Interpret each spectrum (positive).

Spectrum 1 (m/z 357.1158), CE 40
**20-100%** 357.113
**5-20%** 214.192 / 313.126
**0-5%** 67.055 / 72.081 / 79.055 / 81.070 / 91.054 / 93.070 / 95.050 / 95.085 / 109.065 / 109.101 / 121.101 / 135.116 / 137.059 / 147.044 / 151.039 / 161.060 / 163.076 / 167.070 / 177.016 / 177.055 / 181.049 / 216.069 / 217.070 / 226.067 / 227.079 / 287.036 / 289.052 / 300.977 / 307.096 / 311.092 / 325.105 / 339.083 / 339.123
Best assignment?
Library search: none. No formula scored well. Losses from the precursor: CO2 to 313.126. By mass alone: 121.101 C9H13+, 109.101 C8H13+, 95.085 C7H11+, 95.050 C6H7O+, 93.070 C7H9+, 91.054 C7H7+, 81.070 C6H9+, 79.055 C6H7+, 72.081 C4H10N+, 67.055 C5H7+. The spectrum may be mixed. tR 5.5 min.

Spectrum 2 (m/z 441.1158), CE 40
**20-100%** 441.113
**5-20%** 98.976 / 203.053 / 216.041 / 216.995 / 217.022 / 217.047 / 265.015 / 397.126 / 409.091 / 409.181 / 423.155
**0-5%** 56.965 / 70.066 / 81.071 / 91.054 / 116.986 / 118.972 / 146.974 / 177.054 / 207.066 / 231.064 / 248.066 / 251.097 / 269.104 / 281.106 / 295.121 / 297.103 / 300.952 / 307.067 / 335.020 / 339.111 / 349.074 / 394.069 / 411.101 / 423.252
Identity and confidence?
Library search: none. No formula scored well. Losses from the precursor: CH4O to 409.091, CO2 to 397.126. By mass alone: 91.054 C7H7+, 81.071 C6H9+, 70.066 C4H8N+. Commonly read as 91.054 (benzyl or tropylium), 70.066 (proline immonium), though other structures fit. tR 5.5 min.

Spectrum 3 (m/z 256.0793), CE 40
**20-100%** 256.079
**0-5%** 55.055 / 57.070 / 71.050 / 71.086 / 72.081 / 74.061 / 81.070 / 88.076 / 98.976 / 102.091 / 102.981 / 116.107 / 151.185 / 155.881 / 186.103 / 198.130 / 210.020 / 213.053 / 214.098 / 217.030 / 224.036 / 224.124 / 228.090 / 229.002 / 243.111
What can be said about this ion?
The ion is C9H15NNaO6+. This ion alone may not settle the call. tR 5.5 min.

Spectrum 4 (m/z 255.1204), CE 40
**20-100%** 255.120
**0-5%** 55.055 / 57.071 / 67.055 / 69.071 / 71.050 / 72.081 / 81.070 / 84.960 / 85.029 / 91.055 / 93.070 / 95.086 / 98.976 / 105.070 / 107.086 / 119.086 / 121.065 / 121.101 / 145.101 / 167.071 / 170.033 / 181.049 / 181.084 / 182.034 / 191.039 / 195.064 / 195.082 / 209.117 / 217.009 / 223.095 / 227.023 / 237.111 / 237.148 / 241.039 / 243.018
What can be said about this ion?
Ion formula probably C11H20NaO5+. This ion alone may not settle the call. tR 5.5 min.

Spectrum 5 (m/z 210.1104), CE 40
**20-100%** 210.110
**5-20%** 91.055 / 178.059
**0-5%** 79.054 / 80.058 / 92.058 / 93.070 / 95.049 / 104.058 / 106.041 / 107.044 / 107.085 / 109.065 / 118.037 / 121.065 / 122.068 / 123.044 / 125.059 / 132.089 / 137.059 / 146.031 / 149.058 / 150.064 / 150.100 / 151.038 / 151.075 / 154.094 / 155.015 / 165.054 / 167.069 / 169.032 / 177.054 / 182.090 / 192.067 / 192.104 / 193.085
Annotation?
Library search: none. No formula scored well. Losses from the precursor: NH3 to 193.085, C2H7N to 165.054, C3H9N to 151.038. By mass alone: 107.085 C8H11+. tR 5.5 min.

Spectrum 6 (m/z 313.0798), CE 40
**20-100%** 120.081 [C8H10N+] / 151.039 [C8H7O3+] / 269.090 [C13H14N2NaO3+ loss of CO2] / 313.075
**5-20%** 81.034 [C5H5O+] / 84.960 / 85.028 [C4H5O2+] / 145.028 / 169.049 [C8H9O4+] / 177.054 [C10H9O3+] / 181.050 [C9H9O4+] / 181.073 / 256.026 / 270.090 / 281.135 / 295.081 / 295.150 / 300.957
**0-5%** 57.034 [C3H5O+] / 57.071 [C4H9+] / 67.055 [C5H7+] / 69.034 [C4H5O+] / 71.086 / 81.070 [C6H9+] / 95.086 / 109.028 / 111.044 / 125.059 / 166.086 / 227.078 / 252.076 / 253.088 / 281.076 / 285.076 / 298.083 / 299.085
What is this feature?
Ion formula probably C14H14N2NaO5+. The call may need more than this one scan. The spectrum may be mixed. tR 5.5 min.
Candidates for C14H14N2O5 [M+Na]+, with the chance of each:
Malonyltryptophan, O=C(O)CC(=O)NC(Cc1c[nH]c2ccccc12)C(=O)O: 0.26
not listed: 0.74

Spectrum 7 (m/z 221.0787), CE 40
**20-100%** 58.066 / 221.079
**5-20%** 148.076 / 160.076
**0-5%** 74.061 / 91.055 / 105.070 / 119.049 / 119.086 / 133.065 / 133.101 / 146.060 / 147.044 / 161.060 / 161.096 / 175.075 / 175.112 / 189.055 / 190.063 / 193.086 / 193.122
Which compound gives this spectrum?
Ion formula probably C10H14NaO4+. The call may need more than this one scan. The spectrum may be mixed. tR 5.5 min.

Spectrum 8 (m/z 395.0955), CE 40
**20-100%** 395.094 [C16H20NaO10+ (precursor)]
**5-20%** 219.063 [C10H12NaO4+]
**0-5%** 70.065 / 72.081 / 95.085 [C7H11+] / 199.021 [C6H8NaO6+] / 261.072 / 300.973 / 377.153 / 377.279
What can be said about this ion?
Ion C16H20NaO10+, likely [M+Na]+ of C16H20O10; structure open. Class: Organooxygen compounds. tR 5.6 min.

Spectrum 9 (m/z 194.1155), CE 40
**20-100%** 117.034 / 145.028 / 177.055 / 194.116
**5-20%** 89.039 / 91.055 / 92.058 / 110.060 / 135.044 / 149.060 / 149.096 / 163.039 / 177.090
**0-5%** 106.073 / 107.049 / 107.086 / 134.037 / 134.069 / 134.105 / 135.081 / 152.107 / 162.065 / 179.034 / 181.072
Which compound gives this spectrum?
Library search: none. No formula scored well. tR 5.6 min.

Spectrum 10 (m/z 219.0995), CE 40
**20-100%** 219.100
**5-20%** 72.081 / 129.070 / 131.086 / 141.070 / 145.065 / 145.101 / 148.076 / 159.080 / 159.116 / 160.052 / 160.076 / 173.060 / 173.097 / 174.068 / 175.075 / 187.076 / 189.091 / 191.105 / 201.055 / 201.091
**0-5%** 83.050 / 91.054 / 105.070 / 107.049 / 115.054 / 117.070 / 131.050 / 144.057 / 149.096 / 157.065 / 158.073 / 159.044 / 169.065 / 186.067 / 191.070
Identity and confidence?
The ion is C11H16NaO3+. This ion alone may not settle the call. tR 5.6 min.

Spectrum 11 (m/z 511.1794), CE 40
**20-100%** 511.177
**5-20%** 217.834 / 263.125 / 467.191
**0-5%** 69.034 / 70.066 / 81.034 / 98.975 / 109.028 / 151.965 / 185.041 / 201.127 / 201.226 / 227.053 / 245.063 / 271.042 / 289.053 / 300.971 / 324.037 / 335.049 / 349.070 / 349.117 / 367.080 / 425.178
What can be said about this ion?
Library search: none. No formula scored well. Losses from the precursor: CO2 to 467.191. By mass alone: 81.034 C5H5O+, 70.066 C4H8N+. tR 5.6 min.

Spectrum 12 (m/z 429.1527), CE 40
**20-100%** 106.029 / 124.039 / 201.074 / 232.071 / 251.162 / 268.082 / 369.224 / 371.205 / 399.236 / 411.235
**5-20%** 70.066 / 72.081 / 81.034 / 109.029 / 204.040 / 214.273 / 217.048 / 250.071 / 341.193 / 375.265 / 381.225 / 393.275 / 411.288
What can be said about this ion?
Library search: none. No formula scored well. By mass alone: 124.039 C6H6NO2+, 109.029 C6H5O2+, 81.034 C5H5O+, 72.081 C4H10N+, 70.066 C4H8N+. The spectrum may be mixed. tR 5.6 min.

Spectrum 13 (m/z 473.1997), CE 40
**20-100%** 473.198 [C20H34NaO11+ (precursor)]
**5-20%** 203.052 [C6H12NaO6+] / 311.147 [C14H24NaO6+]
**0-5%** 55.019 / 85.029 / 93.070 / 98.976 / 124.039 / 127.039 / 143.032 / 159.081 / 177.055 [C10H9O3+] / 181.050 [C9H9O4+] / 187.076 / 189.091 [C12H13O2+] / 207.139 [C13H19O2+] / 209.081 [C11H13O4+] / 215.126 [C9H20NaO4+] / 215.152 / 217.087 [C13H13O3+] / 225.149 [C13H21O3+] / 246.050 / 247.097 [C14H15O4+] / 248.064 / 249.117 / 249.146 [C13H22NaO3+] / 251.125 [C12H20NaO4+] / 293.140 / 300.949 / 300.987 / 411.198 / 413.175 / 427.162 / 441.155 / 442.157 / 443.065
Annotation?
Ion C20H34NaO11+, likely [M+Na]+ of C20H34O11; structure open. tR 5.6 min.

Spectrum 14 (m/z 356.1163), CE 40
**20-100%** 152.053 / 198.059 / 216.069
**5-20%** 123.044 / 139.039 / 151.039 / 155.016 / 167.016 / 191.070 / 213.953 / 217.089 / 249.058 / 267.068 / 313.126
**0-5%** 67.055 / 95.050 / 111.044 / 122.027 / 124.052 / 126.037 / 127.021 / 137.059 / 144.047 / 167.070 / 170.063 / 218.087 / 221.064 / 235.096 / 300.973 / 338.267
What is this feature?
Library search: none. No formula scored well. tR 5.6 min.

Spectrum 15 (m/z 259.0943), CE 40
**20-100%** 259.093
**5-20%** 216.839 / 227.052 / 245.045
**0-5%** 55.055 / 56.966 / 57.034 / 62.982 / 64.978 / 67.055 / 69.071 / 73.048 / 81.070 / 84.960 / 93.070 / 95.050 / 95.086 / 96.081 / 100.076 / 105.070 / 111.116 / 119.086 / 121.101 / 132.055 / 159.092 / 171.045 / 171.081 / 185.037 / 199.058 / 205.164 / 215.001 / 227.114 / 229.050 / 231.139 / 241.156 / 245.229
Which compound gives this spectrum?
Ion formula probably C13H16NaO4+. This ion alone may not settle the call. tR 5.6 min.

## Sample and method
Species: Triticum aestivum
Instrument: Thermo Q Exactive HF-X Orbitrap
Method: positive polarity, C18
Extract: 80% methanol
Material: grain
Strain: Zhengmai 7698
Run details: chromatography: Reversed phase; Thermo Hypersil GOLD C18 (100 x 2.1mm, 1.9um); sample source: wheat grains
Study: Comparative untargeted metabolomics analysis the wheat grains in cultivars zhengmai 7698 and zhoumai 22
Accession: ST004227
